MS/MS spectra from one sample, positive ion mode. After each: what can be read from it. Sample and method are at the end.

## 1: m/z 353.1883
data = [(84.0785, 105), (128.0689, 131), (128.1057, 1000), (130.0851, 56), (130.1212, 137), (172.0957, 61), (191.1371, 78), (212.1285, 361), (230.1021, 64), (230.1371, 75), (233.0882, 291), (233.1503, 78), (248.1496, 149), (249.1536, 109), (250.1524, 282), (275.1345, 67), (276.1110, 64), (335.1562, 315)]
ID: Low-mass fragments fit 84.0785 C5H10N+. Tentative formulas, best first: C14H29N2O8+, score 0.10. RT 447 s.

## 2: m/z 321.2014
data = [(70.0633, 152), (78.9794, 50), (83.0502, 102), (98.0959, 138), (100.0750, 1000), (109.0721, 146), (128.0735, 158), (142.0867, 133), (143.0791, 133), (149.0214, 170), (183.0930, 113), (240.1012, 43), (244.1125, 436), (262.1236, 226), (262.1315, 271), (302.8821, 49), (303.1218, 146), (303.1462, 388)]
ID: Low-mass fragments fit 98.0959 C6H12N+, 83.0502 C5H7O+, 70.0633 C4H8N+. RT 458 s.

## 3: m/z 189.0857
data = [(41.0384, 36), (60.0801, 69, "C3H10N+"), (67.0537, 47, "C5H7+"), (68.0483, 34), (69.0338, 61, "C4H5O+"), (70.0643, 156, "C4H8N+"), (84.0798, 1000, "C5H10N+"), (85.0741, 56, "C4H9N2+"), (97.0259, 29), (98.0971, 26), (106.9028, 171), (111.0537, 45, "C5H7N2O+"), (126.0939, 32), (127.0768, 33), (130.0859, 44, "C6H12NO2+"), (144.1147, 30), (147.0103, 33), (171.0581, 29)]
ID: Ion formula probably C7H13N2O4+. Estimated probability 0.56. RT 445 s.

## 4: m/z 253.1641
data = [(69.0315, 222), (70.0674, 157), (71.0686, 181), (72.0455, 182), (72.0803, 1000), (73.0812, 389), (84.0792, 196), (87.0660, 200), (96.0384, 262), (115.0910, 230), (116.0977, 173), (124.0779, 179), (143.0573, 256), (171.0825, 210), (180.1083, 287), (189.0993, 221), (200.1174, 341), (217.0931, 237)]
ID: Ion formula probably C10H23N2O5+. What was isolated is the M+2 isotope of that ion. Estimated probability 0.70. RT 462 s.

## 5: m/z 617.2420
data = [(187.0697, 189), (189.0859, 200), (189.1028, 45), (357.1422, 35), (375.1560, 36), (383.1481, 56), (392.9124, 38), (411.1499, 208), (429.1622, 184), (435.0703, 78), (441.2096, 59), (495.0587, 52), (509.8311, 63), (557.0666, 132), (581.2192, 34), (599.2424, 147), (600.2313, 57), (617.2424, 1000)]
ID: Losses from the precursor: 2 H2O to 581.2192, C6H8O6 to 441.2096. RT 456 s.

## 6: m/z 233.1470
data = [(46.0641, 111, "C2H8N+"), (68.0468, 62), (70.0633, 437, "C4H8N+"), (71.0485, 117, "C4H7O+"), (72.0822, 219, "C4H10N+"), (84.0799, 1000, "C5H10N+"), (100.0742, 88, "C5H10NO+"), (104.0677, 71), (125.0570, 99), (128.0705, 199, "C6H10NO2+"), (130.0870, 187, "C6H12NO2+"), (130.1008, 72), (132.0904, 72), (136.0695, 88), (144.0993, 76, "C7H14NO2+"), (174.1067, 66), (188.1315, 69), (198.1068, 71)]
ID: C10H21N2O4+; most likely C10H20N2O4 as [M+H]+. No structure assigned. Class: Carboxylic acids and derivatives. Estimated probability 0.77. RT 461 s.

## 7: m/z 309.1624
data = [(81.0325, 80, "C5H5O+"), (82.0640, 85, "C5H8N+"), (84.0798, 1000, "C5H10N+"), (85.0273, 149, "C4H5O2+"), (86.0954, 87, "C5H12N+"), (97.0271, 72, "C5H5O2+"), (111.0428, 60, "C6H7O2+"), (128.0698, 755, "C6H10NO2+"), (130.0491, 188, "C5H8NO3+"), (130.0858, 298, "C6H12NO2+"), (147.1125, 109, "C6H15N2O2+"), (172.0961, 125, "C8H14NO3+"), (208.0607, 177), (210.1108, 73, "C11H16NO3+"), (212.1288, 296, "C11H18NO3+"), (256.1197, 211), (273.1068, 50), (292.1403, 57, "C12H22NO7+")]
ID: [M+H]+ of C12H24N2O7; best candidate, uncertain: fructosyl-lysine, NC(CCCCNCC(=O)C(O)C(O)C(O)CO)C(=O)O. Class: Carboxylic acids and derivatives. Estimated probability 0.51. RT 450 s.
Ranked candidates for C12H24N2O7 [M+H]+: fructosyl-lysine, NC(CCCCNCC(=O)C(O)C(O)C(O)CO)C(=O)O: 0.51; NC(CCCCNC(C=O)C(O)C(O)C(O)CO)C(=O)O: 0.09; NC(CCCCNC1OC(CO)C(O)C(O)C1O)C(=O)O: 0.07; NC(CCCCNC1(CO)OC(CO)C(O)C1O)C(=O)O: 0.03; Glucoselysine, NC(CCCCNC1C(O)OC(CO)C(O)C1O)C(=O)O: 0.03; not listed: 0.27

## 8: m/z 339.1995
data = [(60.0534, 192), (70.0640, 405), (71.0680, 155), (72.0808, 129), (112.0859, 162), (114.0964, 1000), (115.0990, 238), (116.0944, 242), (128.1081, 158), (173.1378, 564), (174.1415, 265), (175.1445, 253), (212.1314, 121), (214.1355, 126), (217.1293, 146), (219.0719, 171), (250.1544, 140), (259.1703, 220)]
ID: Low-mass fragments fit 72.0808 C4H10N+, 70.0640 C4H8N+. RT 447 s.

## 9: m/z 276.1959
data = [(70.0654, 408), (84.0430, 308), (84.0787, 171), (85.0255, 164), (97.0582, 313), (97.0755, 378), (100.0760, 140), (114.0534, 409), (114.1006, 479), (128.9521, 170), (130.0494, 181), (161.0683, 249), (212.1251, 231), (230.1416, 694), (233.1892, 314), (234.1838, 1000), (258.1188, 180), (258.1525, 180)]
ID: Losses from the precursor: C2H2O to 234.1838, HNCO to 233.1892. Low-mass fragments fit 84.0787 C5H10N+, 70.0654 C4H8N+. RT 447 s.

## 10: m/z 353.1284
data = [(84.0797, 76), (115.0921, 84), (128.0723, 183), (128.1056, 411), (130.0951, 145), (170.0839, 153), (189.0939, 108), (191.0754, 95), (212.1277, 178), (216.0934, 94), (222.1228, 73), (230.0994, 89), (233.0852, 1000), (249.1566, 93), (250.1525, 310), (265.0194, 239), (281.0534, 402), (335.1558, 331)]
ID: Low-mass fragments fit 130.0951 C5H12N3O+, 84.0797 C5H10N+. RT 451 s.

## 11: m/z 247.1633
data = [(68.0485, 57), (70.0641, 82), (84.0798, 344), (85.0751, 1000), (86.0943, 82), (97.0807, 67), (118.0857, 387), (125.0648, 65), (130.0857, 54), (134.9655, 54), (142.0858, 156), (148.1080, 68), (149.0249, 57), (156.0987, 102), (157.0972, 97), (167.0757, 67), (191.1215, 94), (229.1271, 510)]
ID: Losses from the precursor: C3H9NO2 to 156.0987. Low-mass fragments fit 118.0857 C5H12NO2+, 86.0943 C5H12N+, 85.0751 C4H9N2+, 84.0798 C5H10N+, 70.0641 C4H8N+. Tentative formulas, best first: C11H23N2O4+, score 0.32. RT 460 s.

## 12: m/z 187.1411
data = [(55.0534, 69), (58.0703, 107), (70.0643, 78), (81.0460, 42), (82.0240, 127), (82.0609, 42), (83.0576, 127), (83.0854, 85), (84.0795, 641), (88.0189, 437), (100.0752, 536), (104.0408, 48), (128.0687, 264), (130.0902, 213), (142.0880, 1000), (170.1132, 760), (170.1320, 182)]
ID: Ion formula probably C9H19N2O2+. RT 462 s.

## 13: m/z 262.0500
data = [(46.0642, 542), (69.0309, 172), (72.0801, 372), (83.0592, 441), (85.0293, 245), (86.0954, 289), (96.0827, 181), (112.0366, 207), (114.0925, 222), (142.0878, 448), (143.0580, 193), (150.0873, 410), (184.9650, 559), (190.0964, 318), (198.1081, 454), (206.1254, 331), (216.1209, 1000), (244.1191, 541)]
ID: Low-mass fragments fit 114.0925 C6H12NO+, 85.0293 C4H5O2+, 72.0801 C4H10N+, 46.0642 C2H8N+. RT 461 s.

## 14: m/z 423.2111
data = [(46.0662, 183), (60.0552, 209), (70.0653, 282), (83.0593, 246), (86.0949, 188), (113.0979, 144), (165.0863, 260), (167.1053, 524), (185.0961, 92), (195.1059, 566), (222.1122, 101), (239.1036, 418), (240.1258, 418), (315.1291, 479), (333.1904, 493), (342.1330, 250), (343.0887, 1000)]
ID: Low-mass fragments fit 86.0949 C5H12N+, 70.0653 C4H8N+, 46.0662 C2H8N+. RT 451 s.

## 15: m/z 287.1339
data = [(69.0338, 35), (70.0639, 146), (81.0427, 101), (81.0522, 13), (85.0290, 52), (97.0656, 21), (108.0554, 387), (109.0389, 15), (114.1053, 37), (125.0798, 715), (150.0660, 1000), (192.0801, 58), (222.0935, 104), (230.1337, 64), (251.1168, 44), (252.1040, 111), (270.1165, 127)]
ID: Low-mass fragments fit 85.0290 C4H5O2+, 70.0639 C4H8N+. Tentative formulas, best first: C11H19N4O5+, score 0.08. RT 448 s.

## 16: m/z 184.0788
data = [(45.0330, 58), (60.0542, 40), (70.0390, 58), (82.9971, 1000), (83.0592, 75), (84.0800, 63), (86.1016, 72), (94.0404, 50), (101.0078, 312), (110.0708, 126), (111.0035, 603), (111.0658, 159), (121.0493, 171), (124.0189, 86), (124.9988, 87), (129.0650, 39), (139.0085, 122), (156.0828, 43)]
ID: Low-mass fragments fit 84.0800 C5H10N+, 45.0330 C2H5O+. RT 443 s.

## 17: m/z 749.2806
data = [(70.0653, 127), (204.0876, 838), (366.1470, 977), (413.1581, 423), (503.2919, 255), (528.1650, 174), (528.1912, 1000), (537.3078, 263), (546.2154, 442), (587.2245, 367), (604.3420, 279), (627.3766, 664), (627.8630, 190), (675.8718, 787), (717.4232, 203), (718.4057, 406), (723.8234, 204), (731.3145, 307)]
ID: Losses from the precursor: C6H10O5 to 587.2245. Low-mass fragments fit 70.0653 C4H8N+. RT 451 s.

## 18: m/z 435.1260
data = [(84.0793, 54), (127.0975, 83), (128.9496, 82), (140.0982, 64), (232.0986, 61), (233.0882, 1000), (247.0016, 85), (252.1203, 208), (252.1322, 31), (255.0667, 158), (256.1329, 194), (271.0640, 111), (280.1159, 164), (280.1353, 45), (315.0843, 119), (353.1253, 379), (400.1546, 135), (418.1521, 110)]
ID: Losses from the precursor: C6H12O6 to 255.0667. Low-mass fragments fit 84.0793 C5H10N+. RT 449 s.

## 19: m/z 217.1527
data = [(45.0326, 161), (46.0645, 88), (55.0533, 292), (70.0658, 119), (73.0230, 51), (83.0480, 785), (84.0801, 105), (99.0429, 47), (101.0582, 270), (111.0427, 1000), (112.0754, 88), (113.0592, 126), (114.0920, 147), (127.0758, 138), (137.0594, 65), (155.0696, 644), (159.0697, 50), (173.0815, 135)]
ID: Low-mass fragments fit 84.0801 C5H10N+, 55.0533 C4H7+, 46.0645 C2H8N+, 45.0326 C2H5O+. Tentative formulas, best first: C10H21N2O3+, score 0.34. RT 446 s.

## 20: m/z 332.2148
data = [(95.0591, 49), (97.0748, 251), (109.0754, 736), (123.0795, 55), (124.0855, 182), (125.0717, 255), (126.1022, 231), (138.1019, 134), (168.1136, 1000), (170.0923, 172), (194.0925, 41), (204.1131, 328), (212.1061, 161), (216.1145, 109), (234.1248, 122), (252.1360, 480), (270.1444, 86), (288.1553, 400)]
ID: Low-mass fragments fit 125.0717 C6H9N2O+. Tentative formulas, best first: C15H30N3O5+, score 0.25. RT 453 s.

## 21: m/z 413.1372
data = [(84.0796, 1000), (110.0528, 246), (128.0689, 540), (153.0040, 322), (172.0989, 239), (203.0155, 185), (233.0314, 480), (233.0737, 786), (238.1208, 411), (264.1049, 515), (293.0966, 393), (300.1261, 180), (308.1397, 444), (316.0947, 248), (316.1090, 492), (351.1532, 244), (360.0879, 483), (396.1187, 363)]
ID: Losses from the precursor: C6H12O6 to 233.0737. Low-mass fragments fit 84.0796 C5H10N+. RT 449 s.

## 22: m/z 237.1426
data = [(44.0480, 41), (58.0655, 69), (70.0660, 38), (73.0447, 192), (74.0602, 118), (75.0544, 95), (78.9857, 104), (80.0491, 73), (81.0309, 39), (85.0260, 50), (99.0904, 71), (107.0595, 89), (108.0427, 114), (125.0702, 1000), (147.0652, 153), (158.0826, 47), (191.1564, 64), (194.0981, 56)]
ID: Low-mass fragments fit 99.0904 C5H11N2+, 75.0544 C2H7N2O+, 74.0602 C3H8NO+, 58.0655 C3H8N+. Tentative formulas, best first: C9H21N2O5+, score 0.22. RT 459 s.

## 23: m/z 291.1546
data = [(56.0492, 75, "C3H6N+"), (70.0644, 1000, "C4H8N+"), (81.0351, 60), (83.0488, 37), (84.0802, 675, "C5H10N+"), (97.0242, 40), (112.0854, 163), (128.0714, 303, "C6H10NO2+"), (130.0852, 61, "C6H12NO2+"), (210.1142, 78), (212.1272, 146, "C11H18NO3+"), (223.0031, 60), (223.2077, 40), (224.0055, 60), (225.7772, 191), (225.9489, 40), (226.2288, 61), (228.1176, 233)]
ID: Ion formula probably C12H23N2O6+. This ion alone may not settle the call. Estimated probability 0.77. RT 450 s.

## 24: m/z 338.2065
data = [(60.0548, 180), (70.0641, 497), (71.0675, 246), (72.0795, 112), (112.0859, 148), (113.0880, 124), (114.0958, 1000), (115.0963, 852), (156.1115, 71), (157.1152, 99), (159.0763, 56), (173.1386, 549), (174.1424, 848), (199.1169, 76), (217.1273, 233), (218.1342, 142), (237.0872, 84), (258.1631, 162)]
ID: Low-mass fragments fit 72.0795 C4H10N+, 70.0641 C4H8N+. RT 443 s.

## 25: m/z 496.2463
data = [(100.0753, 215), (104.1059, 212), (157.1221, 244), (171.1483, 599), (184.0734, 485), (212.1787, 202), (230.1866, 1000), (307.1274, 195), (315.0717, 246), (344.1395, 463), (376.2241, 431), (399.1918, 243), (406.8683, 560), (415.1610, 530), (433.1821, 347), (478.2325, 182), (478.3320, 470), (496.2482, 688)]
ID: Losses from the precursor: H2O to 478.2325. Low-mass fragments fit 104.1059 C5H14NO+. RT 452 s.

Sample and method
Preparation in this study: UPLC-QTOF-MS of vinegar, positive mode.
Study design: Metabolites in vinegar were profiled by UPLC-QTOF-MS.
Run type: pooled QC
Method: positive mode UPLC-QTOF
Dataset: Analysis of metabolites in vinegar using UPLC-Qtof-MS
Repository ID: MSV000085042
